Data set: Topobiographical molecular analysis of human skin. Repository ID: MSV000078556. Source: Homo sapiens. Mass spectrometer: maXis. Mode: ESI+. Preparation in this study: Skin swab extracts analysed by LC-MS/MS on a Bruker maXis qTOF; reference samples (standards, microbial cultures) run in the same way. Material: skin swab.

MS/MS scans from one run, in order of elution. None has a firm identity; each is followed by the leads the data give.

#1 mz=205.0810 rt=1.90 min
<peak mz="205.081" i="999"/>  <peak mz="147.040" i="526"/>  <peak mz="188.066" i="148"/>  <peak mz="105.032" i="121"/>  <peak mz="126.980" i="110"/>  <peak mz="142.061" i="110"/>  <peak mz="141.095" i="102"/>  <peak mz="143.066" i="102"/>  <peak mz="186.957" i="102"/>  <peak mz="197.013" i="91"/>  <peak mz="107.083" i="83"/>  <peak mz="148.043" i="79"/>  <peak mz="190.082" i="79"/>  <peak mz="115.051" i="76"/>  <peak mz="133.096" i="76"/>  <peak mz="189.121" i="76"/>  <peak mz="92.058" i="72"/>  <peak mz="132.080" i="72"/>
Best ion formula, uncertain: C10H14NaO3+. Another ion of the same compound would help confirm this.

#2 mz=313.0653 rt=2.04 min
<peak mz="149.058" i="999"/> [C9H9O2+]  <peak mz="105.033" i="358"/> [C7H5O+]  <peak mz="150.058" i="215"/>  <peak mz="177.089" i="137"/>  <peak mz="255.048" i="89"/>  <peak mz="106.038" i="83"/>  <peak mz="155.064" i="80"/>  <peak mz="278.106" i="77"/>  <peak mz="311.134" i="77"/>  <peak mz="213.058" i="74"/>  <peak mz="261.036" i="72"/>  <peak mz="262.184" i="72"/>  <peak mz="197.010" i="69"/>  <peak mz="297.137" i="69"/>  <peak mz="109.026" i="66"/>  <peak mz="249.161" i="66"/>  <peak mz="267.136" i="66"/>  <peak mz="273.060" i="66"/>
Best ion formula, uncertain: C15H14NaO6+. Another ion of the same compound would help confirm this. (p = 0.70)

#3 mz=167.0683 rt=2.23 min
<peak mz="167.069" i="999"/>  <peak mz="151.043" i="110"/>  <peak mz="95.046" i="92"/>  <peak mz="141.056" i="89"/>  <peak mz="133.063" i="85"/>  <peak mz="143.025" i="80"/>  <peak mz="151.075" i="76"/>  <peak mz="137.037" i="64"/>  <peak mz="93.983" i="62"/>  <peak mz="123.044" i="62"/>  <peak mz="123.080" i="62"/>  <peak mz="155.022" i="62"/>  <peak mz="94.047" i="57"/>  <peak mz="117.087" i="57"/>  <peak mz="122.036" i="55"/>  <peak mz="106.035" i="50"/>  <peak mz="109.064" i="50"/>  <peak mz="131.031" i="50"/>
Best ion formula, uncertain: C9H11O3+. This scan alone may not settle the call.

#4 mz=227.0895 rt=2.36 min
<peak mz="155.070" i="999"/> [C8H11O3+ loss of C3H4O2]  <peak mz="227.090" i="677"/> [C11H15O5+ (precursor)]  <peak mz="181.048" i="599"/> [C9H9O4+ loss of C2H6O]  <peak mz="209.080" i="585"/> [C11H13O4+ loss of H2O]  <peak mz="140.045" i="281"/>  <peak mz="169.119" i="251"/>  <peak mz="153.090" i="222"/> [C9H13O2+ loss of C2H2O3]  <peak mz="95.047" i="163"/> [C6H7O+]  <peak mz="173.080" i="159"/> [C8H13O4+ loss of C3H2O]  <peak mz="123.042" i="126"/> [C7H7O2+]  <peak mz="99.041" i="118"/>  <peak mz="108.018" i="98"/>  <peak mz="182.051" i="98"/>  <peak mz="123.008" i="96"/>  <peak mz="167.069" i="88"/> [C9H11O3+ loss of C2H4O2]  <peak mz="181.087" i="88"/> [C10H13O3+ loss of CH2O2]  <peak mz="121.098" i="82"/>  <peak mz="123.078" i="82"/> [C8H11O+]
Best ion formula, uncertain: C11H15O5+. (p = 0.58).
Structure candidates for C11H14O5 [M+H]+, most likely first: COc1cc(C(=O)CCO)cc(OC)c1O 0.22; 3-hydroxy-1-(2-hydroxy-4,5-dimethoxyphenyl)propan-1-one, COc1cc(O)c(C(=O)CCO)cc1OC 0.04; other 0.74

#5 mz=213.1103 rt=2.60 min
<peak mz="167.068" i="999"/> [C9H11O3+ loss of C2H6O]  <peak mz="195.098" i="446"/> [C11H15O3+ loss of H2O]  <peak mz="163.073" i="331"/> [C10H11O2+ loss of CH6O2]  <peak mz="135.079" i="243"/> [C9H11O+ loss of C2H6O3]  <peak mz="211.144" i="222"/>  <peak mz="107.048" i="216"/> [C7H7O+]  <peak mz="168.072" i="190"/>  <peak mz="149.057" i="120"/>  <peak mz="135.118" i="115"/> [C10H15+ loss of CH2O4]  <peak mz="213.110" i="115"/> [C11H17O4+ (precursor)]  <peak mz="133.102" i="104"/> [C10H13+ loss of CH4O4]  <peak mz="124.051" i="96"/>  <peak mz="136.081" i="91"/>  <peak mz="123.043" i="88"/> [C7H7O2+ loss of C4H10O2]  <peak mz="147.119" i="80"/>  <peak mz="195.035" i="80"/>  <peak mz="184.075" i="75"/>  <peak mz="178.959" i="72"/>
Best ion formula, uncertain: C11H17O4+. (p = 0.58).
Structure candidates for C11H16O4 [M+H]+, most likely first: 4-(3-hydroxypropyl)-2,6-dimethoxyphenol, COc1cc(CCCO)cc(OC)c1O 0.38; other 0.62

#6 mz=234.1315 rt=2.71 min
<peak mz="217.105" i="999"/> [C10H17O5+ loss of NH3]  <peak mz="173.080" i="353"/> [C8H13O4+ loss of C2H7NO]  <peak mz="199.097" i="197"/> [C10H15O4+ loss of H2O + NH3]  <peak mz="219.100" i="191"/>  <peak mz="155.071" i="124"/> [C8H11O3+ loss of C2H9NO2]  <peak mz="111.043" i="121"/> [C6H7O2+]  <peak mz="174.086" i="121"/>  <peak mz="197.111" i="121"/>  <peak mz="189.094" i="115"/>  <peak mz="219.069" i="115"/>  <peak mz="175.073" i="99"/>  <peak mz="197.066" i="95"/>  <peak mz="99.081" i="92"/> [C6H11O+]  <peak mz="115.057" i="92"/>  <peak mz="133.073" i="92"/>  <peak mz="158.993" i="83"/>  <peak mz="193.093" i="83"/>  <peak mz="106.037" i="80"/>
Best ion formula, uncertain: C10H20NO5+. (p = 0.60)

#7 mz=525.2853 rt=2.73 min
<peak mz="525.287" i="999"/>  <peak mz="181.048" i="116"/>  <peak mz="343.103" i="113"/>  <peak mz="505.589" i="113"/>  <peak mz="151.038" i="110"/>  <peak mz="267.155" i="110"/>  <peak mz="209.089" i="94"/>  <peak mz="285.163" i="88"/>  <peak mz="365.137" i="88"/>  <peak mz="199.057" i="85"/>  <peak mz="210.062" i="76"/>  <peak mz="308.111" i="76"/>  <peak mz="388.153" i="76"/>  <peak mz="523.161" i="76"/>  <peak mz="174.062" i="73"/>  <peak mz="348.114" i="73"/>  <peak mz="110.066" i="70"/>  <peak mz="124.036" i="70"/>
Best ion formula, uncertain: C22H46NaO12+. Another ion of the same compound would help confirm this.

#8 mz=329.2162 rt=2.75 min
<peak mz="329.216" i="999"/> [C15H29N4O4+ (precursor)]  <peak mz="149.059" i="383"/> [C9H9O2+]  <peak mz="105.031" i="101"/>  <peak mz="158.093" i="93"/>  <peak mz="327.216" i="74"/>  <peak mz="311.207" i="73"/> [C15H27N4O3+ loss of H2O]  <peak mz="175.118" i="68"/> [C6H15N4O2+]  <peak mz="208.066" i="61"/>  <peak mz="294.122" i="60"/>  <peak mz="155.105" i="58"/> [C9H15O2+]  <peak mz="137.058" i="57"/>  <peak mz="293.111" i="46"/>  <peak mz="312.189" i="46"/> [C15H26N3O4+ loss of NH3]  <peak mz="225.067" i="45"/>  <peak mz="208.165" i="44"/> [C8H22N3O3+]  <peak mz="294.177" i="44"/> [C15H24N3O3+ loss of H2O + NH3]  <peak mz="273.112" i="42"/>  <peak mz="97.067" i="38"/>
Best ion formula, uncertain: C15H29N4O4+. This spectrum alone may not be enough to confirm it. (p = 0.62)

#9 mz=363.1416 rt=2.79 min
<peak mz="167.069" i="999"/> [C9H11O3+]  <peak mz="163.074" i="873"/> [C10H11O2+]  <peak mz="181.051" i="272"/> [C9H9O4+]  <peak mz="105.033" i="238"/> [C7H5O+]  <peak mz="123.043" i="199"/> [C7H7O2+]  <peak mz="313.109" i="178"/>  <peak mz="243.096" i="168"/>  <peak mz="191.069" i="164"/> [C11H11O3+]  <peak mz="106.034" i="157"/>  <peak mz="168.075" i="147"/>  <peak mz="317.134" i="147"/> [C18H21O5+ loss of CH2O2]  <peak mz="343.103" i="140"/>  <peak mz="345.132" i="136"/> [C19H21O6+ loss of H2O]  <peak mz="164.078" i="112"/>  <peak mz="219.025" i="112"/>  <peak mz="275.087" i="108"/> [C15H15O5+ loss of C4H8O2]  <peak mz="273.112" i="105"/> [C16H17O4+ loss of C3H6O3]  <peak mz="236.075" i="94"/>
Best ion formula, uncertain: C19H23O7+. (p = 0.52)

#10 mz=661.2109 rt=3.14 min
<peak mz="181.049" i="999"/> [C9H9O4+]  <peak mz="319.115" i="634"/> [C17H19O6+]  <peak mz="209.081" i="291"/> [C11H13O4+]  <peak mz="301.104" i="289"/> [C17H17O5+]  <peak mz="343.099" i="286"/> [C15H19O9+]  <peak mz="151.035" i="266"/>  <peak mz="403.136" i="195"/> [C21H23O8+]  <peak mz="177.054" i="167"/> [C10H9O3+]  <peak mz="325.091" i="167"/> [C15H17O8+]  <peak mz="199.058" i="159"/> [C9H11O5+]  <peak mz="365.131" i="156"/> [C11H25O13+]  <peak mz="182.050" i="150"/>  <peak mz="319.148" i="144"/> [C25H19+]  <peak mz="137.063" i="130"/>  <peak mz="273.112" i="125"/> [C16H17O4+]  <peak mz="133.064" i="116"/> [C9H9O+]  <peak mz="321.164" i="110"/>  <peak mz="333.127" i="108"/> [C25H17O+]
Best ion formula, uncertain: C32H37O15+. (p = 0.61)

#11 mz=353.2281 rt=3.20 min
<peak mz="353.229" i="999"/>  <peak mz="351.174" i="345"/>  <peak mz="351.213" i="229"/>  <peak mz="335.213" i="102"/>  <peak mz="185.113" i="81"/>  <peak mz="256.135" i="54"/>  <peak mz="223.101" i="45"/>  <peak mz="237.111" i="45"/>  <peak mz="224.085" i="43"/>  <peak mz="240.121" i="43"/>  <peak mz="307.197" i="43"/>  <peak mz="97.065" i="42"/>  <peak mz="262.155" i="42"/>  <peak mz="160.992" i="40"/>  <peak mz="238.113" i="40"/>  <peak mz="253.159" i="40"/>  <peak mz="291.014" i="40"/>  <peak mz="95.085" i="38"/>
Best ion formula, uncertain: C20H33O5+. This scan alone may not settle the call.

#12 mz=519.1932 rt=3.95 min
<peak mz="519.194" i="999"/> [C23H32N2NaO10+ (precursor)]  <peak mz="517.284" i="87"/>  <peak mz="507.482" i="71"/>  <peak mz="498.480" i="69"/>  <peak mz="111.043" i="64"/>  <peak mz="483.309" i="62"/>  <peak mz="99.050" i="58"/>  <peak mz="142.951" i="56"/>  <peak mz="469.252" i="56"/>  <peak mz="330.168" i="54"/>  <peak mz="472.142" i="54"/>  <peak mz="197.150" i="52"/> [C10H22NaO2+]  <peak mz="436.139" i="52"/>  <peak mz="137.092" i="50"/>  <peak mz="144.109" i="50"/>  <peak mz="161.065" i="50"/>  <peak mz="162.066" i="50"/>  <peak mz="217.070" i="50"/> [C9H13O6+]
Likely formula C23H32N2O10 ([M+Na]+, ion C23H32N2NaO10+). Another ion of the same compound would help confirm this. (p = 0.74)

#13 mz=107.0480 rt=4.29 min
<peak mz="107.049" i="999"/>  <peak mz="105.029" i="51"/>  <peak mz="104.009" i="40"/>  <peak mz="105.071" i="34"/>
Best ion formula, uncertain: C7H7O+. May be an in-source fragment.

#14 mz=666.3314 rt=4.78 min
<peak mz="666.333" i="999"/> [C30H52NO15+ (precursor)]  <peak mz="649.305" i="707"/> [C30H49O15+ loss of NH3]  <peak mz="155.069" i="510"/> [C8H11O3+]  <peak mz="650.309" i="266"/>  <peak mz="111.043" i="193"/> [C6H7O2+]  <peak mz="217.105" i="115"/> [C10H17O5+]  <peak mz="156.071" i="88"/>  <peak mz="173.079" i="77"/> [C8H13O4+]  <peak mz="127.072" i="51"/>  <peak mz="605.277" i="48"/> [C28H45O14+ loss of C2H7NO]  <peak mz="651.313" i="45"/>  <peak mz="527.237" i="44"/>  <peak mz="227.127" i="36"/> [C12H19O4+]  <peak mz="397.219" i="36"/> [C21H33O7+]  <peak mz="99.047" i="36"/>  <peak mz="167.106" i="33"/> [C10H15O2+]  <peak mz="475.252" i="33"/> [C23H39O10+]  <peak mz="109.060" i="32"/>
Likely formula C30H48O15 ([M+NH4]+, ion C30H52NO15+). Likely class: Carboxylic acids and derivatives. This scan alone may not settle the call. (p = 0.89).
Structure candidates for C30H48O15 [M+NH4]+, most likely first: O=C1CCCCC(=O)OCCOCCOC(=O)CCCCC(=O)OCCOCCOC(=O)CCCCC(=O)OCCOCCO1 (in silico) 0.17; other 0.83

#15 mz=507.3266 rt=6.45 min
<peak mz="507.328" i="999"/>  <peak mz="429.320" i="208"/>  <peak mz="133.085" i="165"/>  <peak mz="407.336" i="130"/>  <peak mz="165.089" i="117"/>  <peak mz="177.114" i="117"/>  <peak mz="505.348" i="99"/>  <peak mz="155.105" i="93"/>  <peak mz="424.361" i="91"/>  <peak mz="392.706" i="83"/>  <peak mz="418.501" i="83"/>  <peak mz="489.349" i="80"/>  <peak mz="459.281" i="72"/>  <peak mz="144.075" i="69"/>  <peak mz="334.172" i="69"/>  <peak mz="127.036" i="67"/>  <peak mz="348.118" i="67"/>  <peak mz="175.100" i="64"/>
Best ion formula, uncertain: C27H48NaO7+. Another ion of the same compound would help confirm this.

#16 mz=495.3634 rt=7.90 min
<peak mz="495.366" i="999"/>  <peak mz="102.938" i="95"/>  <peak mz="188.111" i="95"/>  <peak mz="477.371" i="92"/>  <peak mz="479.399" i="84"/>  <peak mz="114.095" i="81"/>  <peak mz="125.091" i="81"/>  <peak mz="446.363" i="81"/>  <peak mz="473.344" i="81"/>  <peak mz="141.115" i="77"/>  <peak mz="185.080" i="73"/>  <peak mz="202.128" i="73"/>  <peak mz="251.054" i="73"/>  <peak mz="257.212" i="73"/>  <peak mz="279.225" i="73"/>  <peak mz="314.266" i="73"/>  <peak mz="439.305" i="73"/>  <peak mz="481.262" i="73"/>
The ion is C27H52NaO6+. Another ion of the same compound would help confirm this.

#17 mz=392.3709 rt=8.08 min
<peak mz="375.345" i="999"/> [C22H47O4+ loss of NH3]  <peak mz="151.095" i="840"/> [C6H15O4+]  <peak mz="376.345" i="264"/>  <peak mz="133.085" i="259"/>  <peak mz="251.049" i="178"/>  <peak mz="225.255" i="140"/>  <peak mz="141.163" i="127"/> [C10H21+]  <peak mz="89.061" i="121"/>  <peak mz="255.204" i="102"/>  <peak mz="152.098" i="97"/>  <peak mz="313.307" i="97"/> [C20H41O2+ loss of C2H9NO2]  <peak mz="269.283" i="94"/>  <peak mz="159.112" i="89"/>  <peak mz="177.089" i="86"/>  <peak mz="215.020" i="78"/>  <peak mz="378.329" i="78"/>  <peak mz="152.120" i="75"/>  <peak mz="198.140" i="70"/>
Best ion formula, uncertain: C22H50NO4+. This scan alone may not settle the call. (p = 0.71).
Structure candidates for C22H46O4 [M+NH4]+, most likely first: 2-[2-(2-hexadecoxyethoxy)ethoxy]ethanol, CCCCCCCCCCCCCCCCOCCOCCOCCO 0.24; other 0.76

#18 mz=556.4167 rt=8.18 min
<peak mz="521.380" i="999"/> [C31H53O6+ loss of H2O + NH3]  <peak mz="313.271" i="515"/> [C19H37O3+]  <peak mz="283.155" i="356"/>  <peak mz="522.386" i="244"/>  <peak mz="284.158" i="225"/>  <peak mz="145.100" i="209"/> [C11H13+]  <peak mz="105.071" i="205"/> [C8H9+]  <peak mz="209.114" i="139"/> [C12H17O3+]  <peak mz="159.118" i="105"/>  <peak mz="333.238" i="101"/>  <peak mz="93.068" i="93"/> [C7H9+]  <peak mz="280.042" i="93"/>  <peak mz="495.284" i="93"/>  <peak mz="502.429" i="93"/>  <peak mz="521.448" i="93"/>  <peak mz="554.430" i="93"/>  <peak mz="164.115" i="89"/>  <peak mz="119.079" i="85"/>
Best ion formula, uncertain: C31H58NO7+. This scan alone may not settle the call. (p = 0.80)

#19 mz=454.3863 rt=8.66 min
<peak mz="436.378" i="999"/> [C27H50NO3+ loss of H2O]  <peak mz="454.386" i="558"/> [C27H52NO4+ (precursor)]  <peak mz="437.380" i="306"/>  <peak mz="179.104" i="165"/> [C11H15O2+]  <peak mz="111.042" i="106"/> [C6H7O2+]  <peak mz="121.099" i="87"/> [C9H13+]  <peak mz="418.366" i="58"/> [C27H48NO2+ loss of 2 H2O]  <peak mz="128.064" i="56"/>  <peak mz="123.065" i="54"/> [C4H11O4+]  <peak mz="180.107" i="48"/>  <peak mz="205.201" i="48"/>  <peak mz="210.140" i="48"/>  <peak mz="161.091" i="46"/>  <peak mz="283.262" i="46"/> [C18H35O2+]  <peak mz="382.040" i="46"/>  <peak mz="98.065" i="45"/>  <peak mz="175.010" i="45"/>  <peak mz="413.177" i="45"/>
Best ion formula, uncertain: C27H52NO4+. This scan alone may not settle the call. (p = 0.69)

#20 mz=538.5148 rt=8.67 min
<peak mz="520.508" i="999"/> [C34H66NO2+ loss of H2O]  <peak mz="264.268" i="925"/> [C18H34N+]  <peak mz="521.511" i="394"/>  <peak mz="265.273" i="225"/>  <peak mz="522.509" i="225"/>  <peak mz="502.500" i="222"/> [C34H64NO+ loss of 2 H2O]  <peak mz="163.074" i="183"/>  <peak mz="252.268" i="151"/> [C17H34N+]  <peak mz="536.575" i="137"/>  <peak mz="221.150" i="113"/>  <peak mz="490.501" i="109"/> [C33H64NO+ loss of CH4O2]  <peak mz="239.163" i="106"/> [C14H23O3+]  <peak mz="536.389" i="106"/>  <peak mz="339.300" i="102"/>  <peak mz="211.055" i="95"/>  <peak mz="250.243" i="95"/>  <peak mz="139.068" i="91"/>  <peak mz="264.313" i="91"/>
Probably Cer 34:1;O2, C34H67NO3, as [M+H]+. (p = 0.75)

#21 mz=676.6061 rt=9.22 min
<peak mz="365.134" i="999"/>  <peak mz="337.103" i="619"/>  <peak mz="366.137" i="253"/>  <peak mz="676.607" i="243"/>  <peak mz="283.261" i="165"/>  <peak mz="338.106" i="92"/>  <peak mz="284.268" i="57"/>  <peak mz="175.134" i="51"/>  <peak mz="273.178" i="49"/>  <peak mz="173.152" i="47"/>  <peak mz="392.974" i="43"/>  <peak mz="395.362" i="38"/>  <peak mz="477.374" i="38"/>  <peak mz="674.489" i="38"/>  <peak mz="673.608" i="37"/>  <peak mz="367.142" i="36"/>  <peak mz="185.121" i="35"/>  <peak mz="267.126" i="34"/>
Likely inorganic or metal-containing ion. This scan alone may not settle the call. (p = 0.68)

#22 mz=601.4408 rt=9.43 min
<peak mz="317.171" i="999"/>  <peak mz="601.442" i="929"/> [C35H62NaO6+ (precursor)]  <peak mz="318.173" i="254"/>  <peak mz="319.183" i="170"/> [C17H28NaO4+]  <peak mz="365.133" i="170"/>  <peak mz="279.192" i="141"/>  <peak mz="315.145" i="120"/>  <peak mz="261.103" i="102"/>  <peak mz="598.443" i="98"/>  <peak mz="581.448" i="95"/>  <peak mz="366.127" i="84"/>  <peak mz="599.485" i="79"/>  <peak mz="297.195" i="77"/>  <peak mz="599.442" i="75"/>  <peak mz="295.183" i="73"/> [C15H28NaO4+]  <peak mz="598.486" i="68"/>  <peak mz="168.110" i="61"/>  <peak mz="375.866" i="61"/>
Likely formula C35H62O6 ([M+Na]+, ion C35H62NaO6+). Another ion of the same compound would help confirm this. (p = 0.72)

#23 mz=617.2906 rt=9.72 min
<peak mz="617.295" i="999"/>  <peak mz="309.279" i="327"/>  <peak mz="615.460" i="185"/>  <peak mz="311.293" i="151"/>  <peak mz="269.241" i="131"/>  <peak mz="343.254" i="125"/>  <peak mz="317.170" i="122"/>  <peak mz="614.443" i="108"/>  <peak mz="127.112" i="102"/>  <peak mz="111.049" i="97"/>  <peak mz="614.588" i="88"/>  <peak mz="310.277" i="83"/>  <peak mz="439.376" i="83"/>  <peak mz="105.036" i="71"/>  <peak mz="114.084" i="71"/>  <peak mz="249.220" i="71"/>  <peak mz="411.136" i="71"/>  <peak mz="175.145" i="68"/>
Best ion formula, uncertain: C31H46NaO11+. Another ion of the same compound would help confirm this.
